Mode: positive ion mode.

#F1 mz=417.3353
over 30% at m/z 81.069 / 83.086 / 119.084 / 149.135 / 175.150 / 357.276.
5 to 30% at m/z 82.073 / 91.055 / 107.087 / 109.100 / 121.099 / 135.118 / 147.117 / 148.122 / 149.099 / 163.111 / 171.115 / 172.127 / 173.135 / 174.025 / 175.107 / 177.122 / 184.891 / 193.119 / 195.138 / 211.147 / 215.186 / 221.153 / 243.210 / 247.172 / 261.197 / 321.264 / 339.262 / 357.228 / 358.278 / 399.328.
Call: Composition C27H45O3+; not identified further. Some main peaks are unassigned, so the spectrum may be mixed. Retention 6.9 min.

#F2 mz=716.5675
over 30% at m/z 184.074 / 264.268.
5 to 30% at m/z 252.273 / 265.272 / 272.259 / 282.284 / 506.500 / 507.495 / 518.495 / 519.506 / 536.501 / 698.556 / 713.448.
up to 5% at m/z 80.948 / 81.071 / 83.086 / 95.084 / 125.001 / 163.003 / 226.952 / 242.847 / 248.266 / 253.281 / 254.269 / 267.924 / 283.282 / 325.212 / 342.253 / 379.930 / 520.508 / 521.514 / 537.500 / 538.507 / 575.528 / 592.543 / 657.429.
Call: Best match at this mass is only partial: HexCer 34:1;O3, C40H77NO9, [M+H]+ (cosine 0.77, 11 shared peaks). Retention 6.9 min.

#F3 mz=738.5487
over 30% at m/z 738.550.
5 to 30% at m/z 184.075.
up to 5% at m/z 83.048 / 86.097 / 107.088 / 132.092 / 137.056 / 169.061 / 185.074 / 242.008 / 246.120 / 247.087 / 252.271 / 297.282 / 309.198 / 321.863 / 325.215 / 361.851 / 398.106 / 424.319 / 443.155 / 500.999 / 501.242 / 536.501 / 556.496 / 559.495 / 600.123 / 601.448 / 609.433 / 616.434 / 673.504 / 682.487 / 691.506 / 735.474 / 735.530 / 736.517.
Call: Losses from the precursor: C4H8 to 682.487. Small ions: 86.097 C5H12N+. Retention 7.0 min.

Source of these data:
Source given for the study: multiple bacteria species
Acquired on: maXis
Sample: material: bacterial culture; strain: Bacteroides sp. 2_1_16; time: 72 h anaerobic incubation; extract: methanol; medium: fecal culture medium with bile salts; method: polar C18 reverse phase, positive ESI, maXis Q-ToF
Study: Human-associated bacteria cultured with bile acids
